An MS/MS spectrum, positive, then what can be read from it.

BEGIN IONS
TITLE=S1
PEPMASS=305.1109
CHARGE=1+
100.0750 10 C5H10NO+
113.1057 29 C6H13N2+
115.0849 47 C5H11N2O+
130.1321 11
143.0795 13 C6H11N2O2+
160.0324 70
161.0372 12
162.0474 100
164.9197 13
186.9084 10
197.1738 10
238.1076 29 C9H20NO4S+
265.1187 41 C10H21N2O4S+
266.1197 13
281.1510 16
287.1007 29 C10H20N2NaO4S+
293.2001 11
305.1115 86 C10H22N2NaO5S+ (precursor)
END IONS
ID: Best ion formula, uncertain: C10H22N2NaO5S+. This ion alone may not settle the call. Confidence 0.64. Observed at 398 s. Energy setting: 22.

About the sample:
Organism: Homo sapiens
Mass spectrometer: Agilent 6550 QTOF
Run details: material: follicular fluid; method: HILIC positive mode; sample source: Follicular fluid; fertility status: Control
Study: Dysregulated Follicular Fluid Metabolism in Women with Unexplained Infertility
